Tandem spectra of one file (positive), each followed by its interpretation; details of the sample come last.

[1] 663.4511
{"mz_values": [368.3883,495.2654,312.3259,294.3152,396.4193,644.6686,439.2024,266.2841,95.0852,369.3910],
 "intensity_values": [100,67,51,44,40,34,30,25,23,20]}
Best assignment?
The ion is C42H64O4P+. This scan alone may not settle the call. Retention time: 67.6 min.

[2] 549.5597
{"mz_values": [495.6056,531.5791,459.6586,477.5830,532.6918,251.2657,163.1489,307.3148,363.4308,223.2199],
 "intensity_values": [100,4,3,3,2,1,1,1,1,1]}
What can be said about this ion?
Ion formula probably C37H73O2+. This scan alone may not settle the call. Some main peaks are unassigned, so the spectrum may be mixed. Retention time: 68.2 min.

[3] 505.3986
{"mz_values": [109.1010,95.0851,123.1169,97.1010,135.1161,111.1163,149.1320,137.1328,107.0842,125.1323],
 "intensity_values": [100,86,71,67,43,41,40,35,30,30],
 "label": ["C8H13+","C7H11+","C9H15+","C7H13+","C10H15+","C8H15+","C11H17+","C10H17+","","C9H17+"]}
Annotation?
Ion formula probably C30H53N2O4+. This scan alone may not settle the call. Confidence 0.73. Retention time: 67.8 min.

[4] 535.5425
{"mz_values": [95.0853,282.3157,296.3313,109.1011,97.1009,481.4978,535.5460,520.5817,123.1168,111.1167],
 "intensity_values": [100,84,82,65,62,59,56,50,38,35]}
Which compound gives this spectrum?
Likely inorganic or metal-containing ion. This scan alone may not settle the call. Confidence 0.62. Retention time: 67.4 min.

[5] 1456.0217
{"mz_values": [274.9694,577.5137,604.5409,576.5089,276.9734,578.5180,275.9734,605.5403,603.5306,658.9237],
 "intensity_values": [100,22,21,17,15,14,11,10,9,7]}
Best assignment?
Ion formula probably C81H149O17P2+. Another ion of the same compound would help confirm this. Retention time: 67.0 min.

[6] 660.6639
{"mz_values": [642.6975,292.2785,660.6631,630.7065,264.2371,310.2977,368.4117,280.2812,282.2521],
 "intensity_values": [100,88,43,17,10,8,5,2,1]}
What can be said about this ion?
Likely inorganic or metal-containing ion. Confidence 0.80. Retention time: 67.0 min.

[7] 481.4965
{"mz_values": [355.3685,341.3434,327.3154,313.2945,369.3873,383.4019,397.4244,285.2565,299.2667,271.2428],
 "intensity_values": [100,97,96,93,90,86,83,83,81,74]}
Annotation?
Ion formula probably C32H65O2+. This scan alone may not settle the call. Some main peaks are unassigned, so the spectrum may be mixed. Retention time: 67.4 min.

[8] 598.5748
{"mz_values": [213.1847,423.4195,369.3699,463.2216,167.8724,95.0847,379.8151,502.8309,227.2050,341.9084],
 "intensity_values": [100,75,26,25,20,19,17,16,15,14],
 "label": ["C13H25O2+","C28H55O2+","","","","C7H11+","","","",""]}
Identity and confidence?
Ion formula probably C37H76NO4+. This scan alone may not settle the call. Confidence 0.86. Retention time: 67.3 min.

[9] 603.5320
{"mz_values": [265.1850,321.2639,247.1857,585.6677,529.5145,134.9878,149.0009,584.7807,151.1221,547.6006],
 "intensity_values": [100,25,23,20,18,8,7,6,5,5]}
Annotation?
The ion is C39H71O4+. This scan alone may not settle the call. Some main peaks are unassigned, so the spectrum may be mixed. Retention time: 67.3 min.

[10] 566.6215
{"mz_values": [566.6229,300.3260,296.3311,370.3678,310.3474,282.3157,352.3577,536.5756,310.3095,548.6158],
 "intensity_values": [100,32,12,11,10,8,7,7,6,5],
 "label": ["precursor","C19H42NO+","C20H42N+","","C21H44N+","C19H40N+","","C36H74NO+","",""]}
Annotation?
Ion formula probably C38H80NO+. Confidence 0.74. Retention time: 67.7 min.
Structure candidates for C38H79NO [M+H]+, most likely first: 0.10 CCCCCCCCCCCCCCCCCCC[NH+]([O-])CCCCCCCCCCCCCCCCCCC (in silico); 0.90 not listed

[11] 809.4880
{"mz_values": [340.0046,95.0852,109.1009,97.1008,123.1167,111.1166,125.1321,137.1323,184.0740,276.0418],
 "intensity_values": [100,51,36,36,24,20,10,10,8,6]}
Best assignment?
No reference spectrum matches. No formula scored well. By mass alone: 137.1323 C10H17+, 125.1321 C9H17+, 123.1167 C9H15+, 111.1166 C8H15+, 109.1009 C8H13+, 97.1008 C7H13+, 95.0852 C7H11+. Retention time: 67.3 min.

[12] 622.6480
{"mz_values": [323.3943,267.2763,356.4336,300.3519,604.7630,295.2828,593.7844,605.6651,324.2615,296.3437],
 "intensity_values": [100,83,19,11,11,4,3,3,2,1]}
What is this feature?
Ion formula probably C41H84NO2+. This scan alone may not settle the call. Some main peaks are unassigned, so the spectrum may be mixed. Retention time: 67.6 min.

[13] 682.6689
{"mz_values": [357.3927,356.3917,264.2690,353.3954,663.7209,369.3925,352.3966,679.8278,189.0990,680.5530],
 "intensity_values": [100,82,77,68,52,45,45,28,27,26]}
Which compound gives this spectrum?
Ion formula probably C43H88NO4+. This scan alone may not settle the call. Retention time: 68.2 min.

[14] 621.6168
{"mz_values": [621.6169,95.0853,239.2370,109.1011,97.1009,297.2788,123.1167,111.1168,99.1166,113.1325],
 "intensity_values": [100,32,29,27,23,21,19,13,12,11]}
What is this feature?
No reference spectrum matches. Tentative formulas, best first: C41H81O3+ (90% of fragment height). The first would be C41H80O3 as [M+H]+. Under C41H81O3+: fragment formulas: 297.2788 C19H37O2+, 239.2370 C16H31O+, 123.1167 C9H15+, 113.1325 C8H17+, 111.1168 C8H15+, 109.1011 C8H13+, 99.1166 C7H15+, 97.1009 C7H13+, 95.0853 C7H11+. Retention time: 68.1 min.

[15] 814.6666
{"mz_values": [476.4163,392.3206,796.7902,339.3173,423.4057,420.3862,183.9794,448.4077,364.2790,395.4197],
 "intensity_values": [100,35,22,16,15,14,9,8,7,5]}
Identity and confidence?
The ion is C47H93NO7P+. This scan alone may not settle the call. Retention time: 67.3 min.

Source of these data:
Organism: Homo sapiens
MS platform: LTQ Orbitrap Velos
Treatment: mock infection
Method: lipidomics, positive mode
Time: 24 hours
Material: Calu-3 2B4 cells
Dataset: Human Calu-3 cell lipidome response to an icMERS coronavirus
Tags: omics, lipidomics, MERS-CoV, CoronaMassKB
